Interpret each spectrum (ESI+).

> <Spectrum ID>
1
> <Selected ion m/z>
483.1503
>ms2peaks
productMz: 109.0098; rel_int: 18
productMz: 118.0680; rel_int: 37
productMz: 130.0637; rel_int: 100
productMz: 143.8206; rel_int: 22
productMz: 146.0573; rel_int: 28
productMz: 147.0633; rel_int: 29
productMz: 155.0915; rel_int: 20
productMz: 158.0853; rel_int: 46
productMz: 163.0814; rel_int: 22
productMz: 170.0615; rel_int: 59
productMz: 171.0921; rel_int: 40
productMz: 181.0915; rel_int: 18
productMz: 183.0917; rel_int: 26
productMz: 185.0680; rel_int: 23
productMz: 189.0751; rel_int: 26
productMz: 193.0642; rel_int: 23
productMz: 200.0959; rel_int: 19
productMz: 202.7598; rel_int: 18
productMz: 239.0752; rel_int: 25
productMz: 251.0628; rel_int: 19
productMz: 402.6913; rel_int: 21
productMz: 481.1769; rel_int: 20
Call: [M+H]+ of C28H22N2O6; a weak lead is O=C(COc1ccc2c(-c3ccccc3)cc(=O)oc2c1)NC(Cc1c[nH]c2ccccc12)C(=O)O or something close to it. A better scan would help confirm this. It comes off at 5.2 min.
Chance of each structure for C28H22N2O6 [M+H]+: O=C(COc1ccc2c(-c3ccccc3)cc(=O)oc2c1)NC(Cc1c[nH]c2ccccc12)C(=O)O (25%); not listed (75%)

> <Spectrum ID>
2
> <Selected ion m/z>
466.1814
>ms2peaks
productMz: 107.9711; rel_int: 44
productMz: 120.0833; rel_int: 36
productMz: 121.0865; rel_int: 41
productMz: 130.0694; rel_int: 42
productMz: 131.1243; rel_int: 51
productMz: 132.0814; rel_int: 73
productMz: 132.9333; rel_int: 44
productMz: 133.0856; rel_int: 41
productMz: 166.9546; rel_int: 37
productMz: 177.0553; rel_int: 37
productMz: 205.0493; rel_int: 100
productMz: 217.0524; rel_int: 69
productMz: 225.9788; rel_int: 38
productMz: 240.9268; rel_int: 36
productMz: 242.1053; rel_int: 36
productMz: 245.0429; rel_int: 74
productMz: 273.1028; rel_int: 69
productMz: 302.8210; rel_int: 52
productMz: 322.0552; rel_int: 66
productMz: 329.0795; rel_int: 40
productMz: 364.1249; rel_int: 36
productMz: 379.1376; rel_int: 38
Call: Peaks explained: 245.0429 C13H9O5+, 242.1053 C11H16NO5+, 205.0493 C11H9O4+, 177.0553 C10H9O3+, 132.0814 C9H10N+, 121.0865 C5H13O3+. [M+H]+ of C26H27NO7; best candidate, uncertain: Cc1cc(=O)oc2c3c(cc(OCC(=O)NC(Cc4ccccc4)C(=O)O)c12)OC(C)(C)CC3. Much of the strong signal is not assigned to this ion. It comes off at 5.2 min.

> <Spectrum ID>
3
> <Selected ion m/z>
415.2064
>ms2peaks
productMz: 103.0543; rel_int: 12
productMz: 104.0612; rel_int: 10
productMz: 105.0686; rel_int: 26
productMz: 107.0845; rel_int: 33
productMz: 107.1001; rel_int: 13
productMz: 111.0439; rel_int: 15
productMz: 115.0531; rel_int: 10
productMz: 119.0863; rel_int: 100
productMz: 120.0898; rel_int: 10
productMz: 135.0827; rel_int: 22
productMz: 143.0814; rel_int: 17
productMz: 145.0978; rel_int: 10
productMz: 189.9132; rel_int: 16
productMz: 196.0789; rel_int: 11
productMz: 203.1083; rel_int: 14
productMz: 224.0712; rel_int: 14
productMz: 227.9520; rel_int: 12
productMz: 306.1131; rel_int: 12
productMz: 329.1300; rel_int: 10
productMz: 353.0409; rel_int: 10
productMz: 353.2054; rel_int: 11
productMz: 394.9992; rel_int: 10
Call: Peaks explained: 203.1083 C13H15O2+, 135.0827 C9H11O+, 119.0863 C9H11+, 103.0543 C8H7+. Ion C22H32NaO6+, likely [M+Na]+ of C22H32O6; structure open. It comes off at 5.3 min.
Chance of each structure for C22H32O6 [M+Na]+: CC(=O)OCC(=CC(=O)O)CCC1C(C=O)=CC(O)C2C(C)(C)CCCC12C (19%); not listed (81%)

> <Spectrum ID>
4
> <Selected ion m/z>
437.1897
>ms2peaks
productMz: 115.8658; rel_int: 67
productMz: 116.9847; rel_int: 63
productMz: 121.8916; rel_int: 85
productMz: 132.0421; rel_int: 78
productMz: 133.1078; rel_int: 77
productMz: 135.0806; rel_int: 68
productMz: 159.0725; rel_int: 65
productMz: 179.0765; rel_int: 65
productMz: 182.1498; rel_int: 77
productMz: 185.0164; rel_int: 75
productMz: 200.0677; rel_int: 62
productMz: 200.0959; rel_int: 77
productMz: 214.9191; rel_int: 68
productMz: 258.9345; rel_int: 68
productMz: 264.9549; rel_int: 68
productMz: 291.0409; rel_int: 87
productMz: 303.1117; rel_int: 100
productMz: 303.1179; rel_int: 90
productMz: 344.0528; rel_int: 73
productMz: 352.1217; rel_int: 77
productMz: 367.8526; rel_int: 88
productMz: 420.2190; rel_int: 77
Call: Best ion formula, uncertain: C24H30NaO6+. A better scan would help confirm this. It comes off at 5.4 min.

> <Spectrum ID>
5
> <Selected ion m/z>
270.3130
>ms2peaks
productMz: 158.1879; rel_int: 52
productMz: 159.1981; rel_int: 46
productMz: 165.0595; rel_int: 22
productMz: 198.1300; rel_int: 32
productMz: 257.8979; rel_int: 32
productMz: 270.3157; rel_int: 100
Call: Ion formula C18H40N+; adduct and structure open. A better scan would help confirm this. It comes off at 5.4 min.

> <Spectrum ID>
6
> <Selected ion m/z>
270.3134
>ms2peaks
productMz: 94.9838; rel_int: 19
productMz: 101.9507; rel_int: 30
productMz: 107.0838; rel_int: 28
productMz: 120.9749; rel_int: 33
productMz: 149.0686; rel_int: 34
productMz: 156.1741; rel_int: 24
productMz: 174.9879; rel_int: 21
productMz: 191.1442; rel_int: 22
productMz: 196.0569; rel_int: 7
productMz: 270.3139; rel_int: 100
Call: Best ion formula, uncertain: C18H40N+. A better scan would help confirm this. Much of the strong signal is not assigned to this ion. It comes off at 5.5 min.

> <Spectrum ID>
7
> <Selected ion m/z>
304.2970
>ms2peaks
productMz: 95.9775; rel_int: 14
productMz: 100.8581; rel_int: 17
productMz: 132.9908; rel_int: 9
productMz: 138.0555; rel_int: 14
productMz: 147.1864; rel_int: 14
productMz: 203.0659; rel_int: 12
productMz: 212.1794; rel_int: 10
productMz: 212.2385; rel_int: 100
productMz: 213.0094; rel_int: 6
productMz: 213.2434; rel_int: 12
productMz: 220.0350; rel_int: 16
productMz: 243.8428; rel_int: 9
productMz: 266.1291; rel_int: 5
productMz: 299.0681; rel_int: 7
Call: Ion formula C21H38N+; adduct and structure open. A better scan would help confirm this. It comes off at 5.6 min.

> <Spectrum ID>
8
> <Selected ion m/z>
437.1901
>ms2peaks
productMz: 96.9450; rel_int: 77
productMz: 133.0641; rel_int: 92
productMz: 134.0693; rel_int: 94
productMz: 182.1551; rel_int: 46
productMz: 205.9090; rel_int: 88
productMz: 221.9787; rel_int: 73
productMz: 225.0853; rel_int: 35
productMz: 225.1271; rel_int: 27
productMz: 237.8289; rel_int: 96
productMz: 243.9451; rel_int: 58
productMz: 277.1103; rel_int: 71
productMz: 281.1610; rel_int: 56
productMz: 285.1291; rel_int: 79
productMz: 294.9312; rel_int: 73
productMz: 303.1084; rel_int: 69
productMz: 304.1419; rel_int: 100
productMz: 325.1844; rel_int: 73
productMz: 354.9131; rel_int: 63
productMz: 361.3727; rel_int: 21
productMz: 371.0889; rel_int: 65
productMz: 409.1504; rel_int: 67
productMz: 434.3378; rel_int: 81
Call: Best ion formula, uncertain: C24H30NaO6+. Another ion of the same compound would help confirm this. It comes off at 5.6 min.

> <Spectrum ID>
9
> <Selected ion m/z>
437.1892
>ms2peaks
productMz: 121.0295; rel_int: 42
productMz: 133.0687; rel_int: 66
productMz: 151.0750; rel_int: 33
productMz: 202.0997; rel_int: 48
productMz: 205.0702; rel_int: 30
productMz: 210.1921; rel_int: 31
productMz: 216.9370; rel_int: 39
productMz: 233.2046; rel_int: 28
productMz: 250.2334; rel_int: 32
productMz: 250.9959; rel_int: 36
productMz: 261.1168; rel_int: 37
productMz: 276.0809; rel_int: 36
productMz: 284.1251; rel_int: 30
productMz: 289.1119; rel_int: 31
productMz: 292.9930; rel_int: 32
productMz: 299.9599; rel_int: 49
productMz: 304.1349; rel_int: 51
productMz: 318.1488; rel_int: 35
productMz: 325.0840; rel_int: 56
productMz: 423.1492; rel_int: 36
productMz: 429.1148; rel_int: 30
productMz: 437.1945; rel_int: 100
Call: Best ion formula, uncertain: C24H30NaO6+. Another ion of the same compound would help confirm this. Much of the strong signal is not assigned to this ion. It comes off at 5.6 min.

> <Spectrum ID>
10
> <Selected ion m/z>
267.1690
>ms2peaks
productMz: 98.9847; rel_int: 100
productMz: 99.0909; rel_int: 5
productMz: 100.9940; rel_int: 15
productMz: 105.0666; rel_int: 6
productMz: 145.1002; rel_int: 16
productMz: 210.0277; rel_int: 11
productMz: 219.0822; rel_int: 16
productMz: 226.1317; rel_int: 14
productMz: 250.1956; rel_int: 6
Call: [M+H]+ of C12H27O4P; best candidate, uncertain: Tributyl phosphate, CCCCOP(=O)(OCCCC)OCCCC. Likely class: Organic phosphoric acids and derivatives. A better scan would help confirm this. It comes off at 5.8 min.
Chance of each structure for C12H27O4P [M+H]+: Tributyl phosphate, CCCCOP(=O)(OCCCC)OCCCC (52%); Triisobutyl phosphate, CC(C)COP(=O)(OCC(C)C)OCC(C)C (4%); not listed (44%)

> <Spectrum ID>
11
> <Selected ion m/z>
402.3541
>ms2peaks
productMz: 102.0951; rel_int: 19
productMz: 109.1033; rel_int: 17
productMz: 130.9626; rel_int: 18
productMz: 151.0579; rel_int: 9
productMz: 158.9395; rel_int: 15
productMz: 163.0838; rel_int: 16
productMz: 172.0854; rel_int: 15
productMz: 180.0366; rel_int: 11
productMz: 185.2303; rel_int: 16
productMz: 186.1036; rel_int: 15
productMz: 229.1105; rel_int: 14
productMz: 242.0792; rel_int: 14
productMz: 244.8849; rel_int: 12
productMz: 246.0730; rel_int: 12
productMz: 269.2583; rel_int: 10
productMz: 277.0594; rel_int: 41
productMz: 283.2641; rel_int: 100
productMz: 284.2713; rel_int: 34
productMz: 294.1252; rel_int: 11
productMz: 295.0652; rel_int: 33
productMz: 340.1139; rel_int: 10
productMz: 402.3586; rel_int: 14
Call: Best ion formula, uncertain: C23H48NO4+. A better scan would help confirm this. Much of the strong signal is not assigned to this ion. It comes off at 5.9 min.

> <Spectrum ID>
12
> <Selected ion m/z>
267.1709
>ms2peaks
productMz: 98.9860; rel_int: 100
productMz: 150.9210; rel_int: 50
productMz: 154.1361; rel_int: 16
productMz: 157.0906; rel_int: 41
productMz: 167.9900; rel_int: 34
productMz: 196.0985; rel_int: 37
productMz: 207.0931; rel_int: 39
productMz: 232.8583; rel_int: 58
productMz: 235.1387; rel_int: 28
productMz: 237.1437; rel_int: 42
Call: Ion formula C12H28O4P+; adduct and structure open. A better scan would help confirm this. Much of the strong signal is not assigned to this ion. It comes off at 5.9 min.

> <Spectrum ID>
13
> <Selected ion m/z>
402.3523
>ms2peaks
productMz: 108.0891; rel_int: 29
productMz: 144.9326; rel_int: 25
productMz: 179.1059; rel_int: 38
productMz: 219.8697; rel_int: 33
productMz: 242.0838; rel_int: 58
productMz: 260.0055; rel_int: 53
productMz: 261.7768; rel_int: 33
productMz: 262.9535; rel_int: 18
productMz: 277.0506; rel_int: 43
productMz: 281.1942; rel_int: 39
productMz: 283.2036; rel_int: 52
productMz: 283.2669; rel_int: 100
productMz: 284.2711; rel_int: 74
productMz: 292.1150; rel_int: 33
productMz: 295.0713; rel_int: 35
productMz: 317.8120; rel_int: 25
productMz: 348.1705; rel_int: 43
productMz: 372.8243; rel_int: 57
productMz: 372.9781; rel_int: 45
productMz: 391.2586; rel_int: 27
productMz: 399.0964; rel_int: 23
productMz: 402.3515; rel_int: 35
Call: Best ion formula, uncertain: C23H48NO4+. A better scan would help confirm this. Much of the strong signal is not assigned to this ion. It comes off at 5.9 min.

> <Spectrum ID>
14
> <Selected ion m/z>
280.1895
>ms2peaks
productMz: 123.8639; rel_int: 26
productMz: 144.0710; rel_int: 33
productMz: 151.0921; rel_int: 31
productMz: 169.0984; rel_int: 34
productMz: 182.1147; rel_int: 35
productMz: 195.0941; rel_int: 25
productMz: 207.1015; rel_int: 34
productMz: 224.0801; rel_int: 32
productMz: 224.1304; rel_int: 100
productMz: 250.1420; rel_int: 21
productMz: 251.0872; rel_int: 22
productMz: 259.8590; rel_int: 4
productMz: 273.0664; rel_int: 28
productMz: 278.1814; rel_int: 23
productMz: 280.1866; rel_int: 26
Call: Best ion formula, uncertain: C16H26NO3+. A better scan would help confirm this. Much of the strong signal is not assigned to this ion. It comes off at 5.9 min.

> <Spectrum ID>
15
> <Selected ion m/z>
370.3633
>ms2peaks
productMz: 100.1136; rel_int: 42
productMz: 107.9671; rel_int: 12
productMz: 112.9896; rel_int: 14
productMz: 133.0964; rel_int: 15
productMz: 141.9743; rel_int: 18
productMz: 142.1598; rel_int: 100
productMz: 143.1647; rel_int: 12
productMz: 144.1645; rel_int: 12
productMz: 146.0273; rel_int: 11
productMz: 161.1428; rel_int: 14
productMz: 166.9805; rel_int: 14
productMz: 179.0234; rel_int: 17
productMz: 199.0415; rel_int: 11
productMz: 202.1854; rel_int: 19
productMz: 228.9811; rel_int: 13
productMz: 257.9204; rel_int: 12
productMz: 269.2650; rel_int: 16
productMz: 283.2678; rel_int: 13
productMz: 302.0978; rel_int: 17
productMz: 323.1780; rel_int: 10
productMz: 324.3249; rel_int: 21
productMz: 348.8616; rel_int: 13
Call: Best ion formula, uncertain: C23H48NO2+. A better scan would help confirm this. Much of the strong signal is not assigned to this ion. It comes off at 6.1 min.

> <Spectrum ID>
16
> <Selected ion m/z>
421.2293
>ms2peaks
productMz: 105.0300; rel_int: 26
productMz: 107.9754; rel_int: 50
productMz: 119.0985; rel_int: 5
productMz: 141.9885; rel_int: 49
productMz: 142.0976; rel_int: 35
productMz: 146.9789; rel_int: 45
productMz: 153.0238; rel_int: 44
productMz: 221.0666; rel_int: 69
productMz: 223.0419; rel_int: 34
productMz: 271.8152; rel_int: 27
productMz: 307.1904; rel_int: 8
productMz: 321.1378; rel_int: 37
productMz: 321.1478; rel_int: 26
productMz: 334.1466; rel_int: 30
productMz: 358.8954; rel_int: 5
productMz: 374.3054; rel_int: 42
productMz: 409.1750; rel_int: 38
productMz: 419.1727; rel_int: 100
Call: Best ion formula, uncertain: C18H39NaO7P+. A better scan would help confirm this. Much of the strong signal is not assigned to this ion. It comes off at 6.1 min.

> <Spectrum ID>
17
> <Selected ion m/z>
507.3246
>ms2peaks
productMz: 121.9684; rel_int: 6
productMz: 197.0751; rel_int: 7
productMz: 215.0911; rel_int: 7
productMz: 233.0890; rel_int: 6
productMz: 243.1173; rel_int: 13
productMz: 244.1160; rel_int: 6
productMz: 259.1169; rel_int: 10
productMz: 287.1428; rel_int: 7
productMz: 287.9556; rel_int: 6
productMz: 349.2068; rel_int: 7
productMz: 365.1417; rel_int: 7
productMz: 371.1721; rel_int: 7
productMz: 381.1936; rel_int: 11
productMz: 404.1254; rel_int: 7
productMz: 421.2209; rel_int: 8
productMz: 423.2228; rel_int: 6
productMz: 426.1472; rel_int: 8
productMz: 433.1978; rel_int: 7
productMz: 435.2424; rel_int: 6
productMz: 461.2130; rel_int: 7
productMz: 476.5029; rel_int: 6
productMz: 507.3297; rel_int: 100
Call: Best ion formula, uncertain: C29H47O7+. A better scan would help confirm this. It comes off at 6.4 min.

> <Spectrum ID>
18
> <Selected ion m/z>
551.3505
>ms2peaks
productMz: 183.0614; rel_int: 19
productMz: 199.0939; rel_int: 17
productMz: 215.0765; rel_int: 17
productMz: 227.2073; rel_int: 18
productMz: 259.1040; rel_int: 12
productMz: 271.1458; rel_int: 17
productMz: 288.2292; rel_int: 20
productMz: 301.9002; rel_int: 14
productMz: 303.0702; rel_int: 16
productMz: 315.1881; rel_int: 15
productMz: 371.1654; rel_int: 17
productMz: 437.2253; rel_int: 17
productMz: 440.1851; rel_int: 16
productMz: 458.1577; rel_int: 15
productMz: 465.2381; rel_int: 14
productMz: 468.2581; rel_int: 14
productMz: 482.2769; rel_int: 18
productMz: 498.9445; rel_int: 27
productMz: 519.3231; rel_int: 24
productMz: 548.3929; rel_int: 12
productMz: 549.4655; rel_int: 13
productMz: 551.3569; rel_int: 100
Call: Neutral losses: CH4O to 519.3231. It comes off at 6.4 min.

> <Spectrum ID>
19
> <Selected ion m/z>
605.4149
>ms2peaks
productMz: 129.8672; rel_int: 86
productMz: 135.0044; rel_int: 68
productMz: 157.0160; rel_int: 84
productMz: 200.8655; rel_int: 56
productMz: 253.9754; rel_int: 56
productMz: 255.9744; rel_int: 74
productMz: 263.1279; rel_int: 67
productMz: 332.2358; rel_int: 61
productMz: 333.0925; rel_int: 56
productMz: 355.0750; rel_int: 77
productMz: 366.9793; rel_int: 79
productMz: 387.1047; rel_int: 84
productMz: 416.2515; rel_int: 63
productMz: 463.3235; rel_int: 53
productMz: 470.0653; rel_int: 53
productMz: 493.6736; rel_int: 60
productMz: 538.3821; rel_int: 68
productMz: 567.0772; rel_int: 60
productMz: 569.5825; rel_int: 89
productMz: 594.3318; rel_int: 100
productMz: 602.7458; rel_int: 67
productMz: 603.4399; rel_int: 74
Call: Best ion formula, uncertain: C30H62NaO10+. Another ion of the same compound would help confirm this. It comes off at 6.4 min.

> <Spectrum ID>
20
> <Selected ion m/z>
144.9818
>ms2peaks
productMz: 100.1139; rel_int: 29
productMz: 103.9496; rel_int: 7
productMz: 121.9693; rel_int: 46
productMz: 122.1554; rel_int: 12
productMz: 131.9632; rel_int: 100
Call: Best ion formula, uncertain: C2H7ClO3P+. Much of the strong signal is not assigned to this ion. It comes off at 6.9 min.

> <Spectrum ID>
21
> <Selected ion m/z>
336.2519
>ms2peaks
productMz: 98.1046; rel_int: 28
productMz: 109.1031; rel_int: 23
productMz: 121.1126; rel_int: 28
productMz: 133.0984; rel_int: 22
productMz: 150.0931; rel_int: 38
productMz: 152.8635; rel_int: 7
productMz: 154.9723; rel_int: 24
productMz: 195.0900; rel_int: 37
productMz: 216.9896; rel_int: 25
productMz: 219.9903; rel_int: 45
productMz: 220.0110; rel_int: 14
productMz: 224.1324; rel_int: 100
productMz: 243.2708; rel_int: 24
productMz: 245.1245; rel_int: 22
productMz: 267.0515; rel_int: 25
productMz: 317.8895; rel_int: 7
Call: Assigned ions: 150.0931 C9H12NO+, 109.1031 C8H13+. Best ion formula, uncertain: C20H34NO3+. Much of the strong signal is not assigned to this ion. It comes off at 7.1 min.

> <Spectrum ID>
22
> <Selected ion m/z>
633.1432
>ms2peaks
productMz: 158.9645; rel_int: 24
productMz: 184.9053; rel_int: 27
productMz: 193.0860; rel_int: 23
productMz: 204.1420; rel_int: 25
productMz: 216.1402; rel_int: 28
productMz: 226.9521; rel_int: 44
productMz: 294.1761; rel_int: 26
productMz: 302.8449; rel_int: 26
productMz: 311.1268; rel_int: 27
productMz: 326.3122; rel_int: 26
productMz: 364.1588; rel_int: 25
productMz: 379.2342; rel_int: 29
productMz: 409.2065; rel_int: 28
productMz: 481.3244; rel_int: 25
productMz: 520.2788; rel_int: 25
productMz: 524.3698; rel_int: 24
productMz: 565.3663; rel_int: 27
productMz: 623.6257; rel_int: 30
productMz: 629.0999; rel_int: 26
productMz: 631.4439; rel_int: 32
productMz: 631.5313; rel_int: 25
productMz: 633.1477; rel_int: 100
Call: Best ion formula, uncertain: C27H30NaO16+. A better scan would help confirm this. Much of the strong signal is not assigned to this ion. It comes off at 7.8 min.

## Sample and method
Acquired on: maXis
Method: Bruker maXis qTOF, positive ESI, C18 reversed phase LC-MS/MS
Material: natural product library compound MLS000876987
Run type: standard
Study: NIH Natural Products Library
